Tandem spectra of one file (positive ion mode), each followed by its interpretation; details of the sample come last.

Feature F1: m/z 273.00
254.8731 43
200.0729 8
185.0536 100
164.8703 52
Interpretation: Likely inorganic or metal-containing ion. A better scan would help confirm this. Confidence 0.78. Retention time: 2.8 min.

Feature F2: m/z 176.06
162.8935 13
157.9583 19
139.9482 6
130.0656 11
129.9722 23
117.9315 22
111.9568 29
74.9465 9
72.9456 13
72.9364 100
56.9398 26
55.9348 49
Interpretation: Likely inorganic or metal-containing ion. A better scan would help confirm this. Confidence 0.78. Retention time: 2.8 min.

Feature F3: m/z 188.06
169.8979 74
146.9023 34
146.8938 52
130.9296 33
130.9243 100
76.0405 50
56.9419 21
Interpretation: Likely inorganic or metal-containing ion. A better scan would help confirm this. Confidence 0.78. The spectrum may be mixed. Retention time: 2.8 min.

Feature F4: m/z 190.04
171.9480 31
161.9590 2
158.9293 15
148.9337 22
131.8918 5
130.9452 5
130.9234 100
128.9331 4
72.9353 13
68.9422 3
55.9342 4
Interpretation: Likely inorganic or metal-containing ion. Confidence 0.80. Retention time: 2.8 min.

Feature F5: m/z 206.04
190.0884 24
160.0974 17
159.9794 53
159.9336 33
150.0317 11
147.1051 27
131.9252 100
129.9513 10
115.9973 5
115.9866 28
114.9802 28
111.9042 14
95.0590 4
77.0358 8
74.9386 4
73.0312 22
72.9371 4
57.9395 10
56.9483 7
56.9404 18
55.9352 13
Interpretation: Likely inorganic or metal-containing ion. A better scan would help confirm this. Confidence 0.78. Retention time: 2.8 min.

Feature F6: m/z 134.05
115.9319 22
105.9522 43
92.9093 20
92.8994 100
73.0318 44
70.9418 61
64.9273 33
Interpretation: Likely inorganic or metal-containing ion. A better scan would help confirm this. Confidence 0.78. Retention time: 2.8 min.

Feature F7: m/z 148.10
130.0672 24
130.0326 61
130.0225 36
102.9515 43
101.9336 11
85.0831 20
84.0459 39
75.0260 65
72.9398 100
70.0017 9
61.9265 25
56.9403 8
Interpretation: Likely inorganic or metal-containing ion. A better scan would help confirm this. Confidence 0.78. Retention time: 2.8 min.

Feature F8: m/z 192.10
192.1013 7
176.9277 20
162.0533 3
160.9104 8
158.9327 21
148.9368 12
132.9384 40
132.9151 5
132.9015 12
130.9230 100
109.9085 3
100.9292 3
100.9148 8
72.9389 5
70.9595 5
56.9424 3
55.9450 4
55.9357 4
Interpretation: Likely inorganic or metal-containing ion. Confidence 0.80. The spectrum may be mixed. Retention time: 2.8 min.

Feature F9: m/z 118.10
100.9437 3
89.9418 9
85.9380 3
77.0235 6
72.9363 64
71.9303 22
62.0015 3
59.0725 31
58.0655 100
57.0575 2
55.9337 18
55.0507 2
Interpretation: No confident formula. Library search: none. Retention time: 2.8 min.

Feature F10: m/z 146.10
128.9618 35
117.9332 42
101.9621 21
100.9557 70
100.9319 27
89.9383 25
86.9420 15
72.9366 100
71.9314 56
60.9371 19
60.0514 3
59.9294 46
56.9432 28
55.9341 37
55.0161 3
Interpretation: Likely inorganic or metal-containing ion. Confidence 0.80. Retention time: 2.8 min.

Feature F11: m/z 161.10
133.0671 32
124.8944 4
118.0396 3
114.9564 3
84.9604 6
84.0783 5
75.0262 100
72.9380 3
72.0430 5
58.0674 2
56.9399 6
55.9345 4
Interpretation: Likely inorganic or metal-containing ion. A better scan would help confirm this. Confidence 0.78. Retention time: 2.8 min.

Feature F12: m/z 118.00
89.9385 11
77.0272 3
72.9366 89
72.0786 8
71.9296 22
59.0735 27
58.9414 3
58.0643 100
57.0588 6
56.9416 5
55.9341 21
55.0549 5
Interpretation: Likely inorganic or metal-containing ion. Confidence 0.80. Retention time: 2.8 min.

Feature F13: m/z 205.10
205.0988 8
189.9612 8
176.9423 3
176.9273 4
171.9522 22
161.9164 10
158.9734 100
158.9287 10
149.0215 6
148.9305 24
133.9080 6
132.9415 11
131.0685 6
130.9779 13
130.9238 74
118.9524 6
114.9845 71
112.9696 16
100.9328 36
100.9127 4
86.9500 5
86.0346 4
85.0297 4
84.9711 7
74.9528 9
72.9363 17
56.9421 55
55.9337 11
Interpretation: Likely inorganic or metal-containing ion. Confidence 0.80. Retention time: 2.8 min.

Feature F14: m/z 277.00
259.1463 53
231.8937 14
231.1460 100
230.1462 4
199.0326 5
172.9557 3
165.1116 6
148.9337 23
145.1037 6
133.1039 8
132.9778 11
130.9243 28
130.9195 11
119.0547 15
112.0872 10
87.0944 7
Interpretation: Likely inorganic or metal-containing ion. A better scan would help confirm this. Confidence 0.78. The spectrum may be mixed. Retention time: 2.8 min.

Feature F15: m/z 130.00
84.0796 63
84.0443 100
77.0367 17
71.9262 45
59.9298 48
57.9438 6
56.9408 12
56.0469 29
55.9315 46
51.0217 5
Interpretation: Likely inorganic or metal-containing ion. A better scan would help confirm this. Confidence 0.78. Retention time: 2.8 min.

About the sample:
Organism: Mus musculus
MS platform: ABI Sciex 5600 TripleTOF
Genotype: Ahr heterozygous (Ahr+/-)
Treatment: none (chow diet)
Material: serum
Study: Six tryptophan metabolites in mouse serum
